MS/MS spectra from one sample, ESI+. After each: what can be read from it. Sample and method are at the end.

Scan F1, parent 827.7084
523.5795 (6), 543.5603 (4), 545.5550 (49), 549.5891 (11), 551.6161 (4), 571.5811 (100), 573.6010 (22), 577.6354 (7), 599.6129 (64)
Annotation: Ion C51H96NaO6+, likely [M+Na]+ of C51H96O6; structure open. Class: Glycerolipids. This scan alone may not settle the call. Observed at 4229 s.
Fragment ions: 599.6129 C42H79O+; 571.5811 C40H75O+; 523.5795 C36H75O+

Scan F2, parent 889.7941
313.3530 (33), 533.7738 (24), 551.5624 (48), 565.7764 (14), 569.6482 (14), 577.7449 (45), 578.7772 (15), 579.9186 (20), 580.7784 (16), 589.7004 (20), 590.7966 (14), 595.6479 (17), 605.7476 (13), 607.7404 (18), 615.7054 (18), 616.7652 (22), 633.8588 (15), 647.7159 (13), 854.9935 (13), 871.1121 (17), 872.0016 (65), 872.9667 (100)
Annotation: Ion formula probably C55H105N2O6+. This ion alone may not settle the call. Observed at 4230 s.

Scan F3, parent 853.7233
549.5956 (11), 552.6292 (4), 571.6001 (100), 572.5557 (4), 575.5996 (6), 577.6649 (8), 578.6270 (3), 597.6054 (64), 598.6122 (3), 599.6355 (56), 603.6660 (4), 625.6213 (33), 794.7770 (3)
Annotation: Composition C53H98NaO6+; not identified further. This scan alone may not settle the call. Observed at 4232 s.

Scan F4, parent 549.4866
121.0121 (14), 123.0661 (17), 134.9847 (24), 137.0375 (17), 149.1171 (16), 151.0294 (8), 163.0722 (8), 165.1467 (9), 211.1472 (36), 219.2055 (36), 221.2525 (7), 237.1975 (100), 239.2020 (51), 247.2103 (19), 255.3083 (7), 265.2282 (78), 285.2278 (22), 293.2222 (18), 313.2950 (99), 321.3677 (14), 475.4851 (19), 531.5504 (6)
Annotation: Composition C35H65O4+; not identified further. This scan alone may not settle the call. Observed at 4236 s.

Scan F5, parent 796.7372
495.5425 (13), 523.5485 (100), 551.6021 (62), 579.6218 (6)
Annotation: Ion formula probably C49H98NO6+. This scan alone may not settle the call. Observed at 4236 s.

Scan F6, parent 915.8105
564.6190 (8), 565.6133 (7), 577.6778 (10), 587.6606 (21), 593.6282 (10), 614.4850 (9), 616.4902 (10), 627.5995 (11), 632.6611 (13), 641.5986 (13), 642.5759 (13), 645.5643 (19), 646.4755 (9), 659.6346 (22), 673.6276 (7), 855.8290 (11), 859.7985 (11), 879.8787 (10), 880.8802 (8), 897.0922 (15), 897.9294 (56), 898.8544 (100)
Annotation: Ion formula probably C57H107N2O6+. This ion alone may not settle the call. Observed at 4237 s.

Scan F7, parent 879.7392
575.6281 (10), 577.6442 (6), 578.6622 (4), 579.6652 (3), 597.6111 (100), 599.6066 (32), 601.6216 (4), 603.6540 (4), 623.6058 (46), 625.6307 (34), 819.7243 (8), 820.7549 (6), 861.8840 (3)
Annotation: Composition C55H100NaO6+; not identified further. This scan alone may not settle the call. Observed at 4238 s.

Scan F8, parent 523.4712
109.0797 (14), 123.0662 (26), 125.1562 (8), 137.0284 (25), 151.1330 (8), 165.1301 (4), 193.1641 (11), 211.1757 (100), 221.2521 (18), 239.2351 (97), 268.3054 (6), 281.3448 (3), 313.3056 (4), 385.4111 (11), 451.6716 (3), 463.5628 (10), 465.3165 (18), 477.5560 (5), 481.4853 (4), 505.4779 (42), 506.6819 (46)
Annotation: Composition C33H63O4+; not identified further. This scan alone may not settle the call. Observed at 4239 s.

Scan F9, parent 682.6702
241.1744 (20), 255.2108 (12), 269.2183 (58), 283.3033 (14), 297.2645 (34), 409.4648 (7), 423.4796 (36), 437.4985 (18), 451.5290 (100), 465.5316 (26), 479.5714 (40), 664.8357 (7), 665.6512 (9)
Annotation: Ion formula probably C43H88NO4+. Observed at 4240 s.

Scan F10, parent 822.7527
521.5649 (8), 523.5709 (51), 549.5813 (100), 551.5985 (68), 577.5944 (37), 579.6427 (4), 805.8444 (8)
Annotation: Ion formula probably C51H100NO6+. Observed at 4241 s.

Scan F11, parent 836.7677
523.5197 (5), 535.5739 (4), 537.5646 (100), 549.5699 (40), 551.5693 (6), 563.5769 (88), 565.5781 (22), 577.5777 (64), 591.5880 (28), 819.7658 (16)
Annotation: Ion formula probably C52H102NO6+. This scan alone may not settle the call. Observed at 4242 s.
Fragment ions: 563.5769 C38H75O2+

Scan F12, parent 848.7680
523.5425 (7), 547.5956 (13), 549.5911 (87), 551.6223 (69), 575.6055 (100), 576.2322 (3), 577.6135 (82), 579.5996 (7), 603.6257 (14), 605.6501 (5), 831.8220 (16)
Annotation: Ion formula probably C53H102NO6+. This scan alone may not settle the call. Observed at 4247 s.

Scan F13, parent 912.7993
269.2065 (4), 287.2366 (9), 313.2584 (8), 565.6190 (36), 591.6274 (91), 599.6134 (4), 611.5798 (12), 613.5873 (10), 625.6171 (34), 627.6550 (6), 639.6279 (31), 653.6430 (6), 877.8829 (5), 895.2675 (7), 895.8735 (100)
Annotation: Ion formula probably C58H106NO6+. This scan alone may not settle the call. Observed at 4249 s.

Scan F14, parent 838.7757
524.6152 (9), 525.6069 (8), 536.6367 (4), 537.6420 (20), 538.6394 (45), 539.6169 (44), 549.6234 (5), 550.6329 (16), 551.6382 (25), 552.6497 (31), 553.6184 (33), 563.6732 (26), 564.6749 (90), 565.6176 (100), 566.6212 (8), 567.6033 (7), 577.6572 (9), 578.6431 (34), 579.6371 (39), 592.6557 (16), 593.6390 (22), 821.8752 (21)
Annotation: Composition C52H102NO6+; not identified further. The selected precursor is its M+2 isotope peak. Observed at 4250 s.

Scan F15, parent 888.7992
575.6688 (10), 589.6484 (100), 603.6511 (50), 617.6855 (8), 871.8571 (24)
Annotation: Composition C56H106NO6+; not identified further. This scan alone may not settle the call. Observed at 4251 s.

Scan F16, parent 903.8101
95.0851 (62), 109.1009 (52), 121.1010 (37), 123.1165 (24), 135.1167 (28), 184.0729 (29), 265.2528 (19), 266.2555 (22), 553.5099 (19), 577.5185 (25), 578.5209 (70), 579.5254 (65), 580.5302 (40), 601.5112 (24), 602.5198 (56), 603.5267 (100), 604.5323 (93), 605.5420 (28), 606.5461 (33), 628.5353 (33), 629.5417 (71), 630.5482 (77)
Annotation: Composition C56H107N2O6+; not identified further. This ion alone may not settle the call. Observed at 4253 s.

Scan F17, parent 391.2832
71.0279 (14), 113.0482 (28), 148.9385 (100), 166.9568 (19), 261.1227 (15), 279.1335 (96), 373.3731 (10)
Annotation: Ion formula probably C24H39O4+. This scan alone may not settle the call. Some main peaks are unassigned, so the spectrum may be mixed. Observed at 4255 s.

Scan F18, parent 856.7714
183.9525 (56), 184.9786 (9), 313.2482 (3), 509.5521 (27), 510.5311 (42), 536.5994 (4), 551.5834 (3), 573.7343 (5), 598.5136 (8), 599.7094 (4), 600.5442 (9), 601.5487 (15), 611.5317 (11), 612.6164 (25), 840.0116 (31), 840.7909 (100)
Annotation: Ion formula probably C55H102NO5+. This scan alone may not settle the call. Some main peaks are unassigned, so the spectrum may be mixed. Observed at 4259 s.

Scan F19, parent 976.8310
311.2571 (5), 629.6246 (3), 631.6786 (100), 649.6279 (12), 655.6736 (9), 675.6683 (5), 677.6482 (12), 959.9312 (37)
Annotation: Composition C63H110NO6+; not identified further. This scan alone may not settle the call. Observed at 4259 s.

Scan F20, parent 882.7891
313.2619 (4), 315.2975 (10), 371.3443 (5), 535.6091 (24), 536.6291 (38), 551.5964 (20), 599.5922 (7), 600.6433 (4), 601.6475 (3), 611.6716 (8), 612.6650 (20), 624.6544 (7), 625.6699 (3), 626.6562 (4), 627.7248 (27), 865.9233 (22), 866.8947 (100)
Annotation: Ion formula probably C57H104NO5+. This scan alone may not settle the call. Observed at 4260 s.

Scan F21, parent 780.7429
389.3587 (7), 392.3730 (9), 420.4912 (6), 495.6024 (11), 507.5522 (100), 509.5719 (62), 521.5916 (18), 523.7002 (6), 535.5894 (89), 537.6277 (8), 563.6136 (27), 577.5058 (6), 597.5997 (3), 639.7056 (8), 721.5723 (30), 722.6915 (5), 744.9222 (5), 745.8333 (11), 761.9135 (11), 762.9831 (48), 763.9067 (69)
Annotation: Ion formula probably C49H98NO5+. Observed at 4261 s.

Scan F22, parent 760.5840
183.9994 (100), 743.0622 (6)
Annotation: Ion formula probably C42H83NO8P+. Observed at 4262 s.

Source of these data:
Source: Homo sapiens
Acquired on: LTQ Orbitrap Velos
Treatment: MERS-CoV expressing RFP infection
Time: 7 hours
Method: lipidomics, positive mode
Material: Calu-3 2B4 cells
Title: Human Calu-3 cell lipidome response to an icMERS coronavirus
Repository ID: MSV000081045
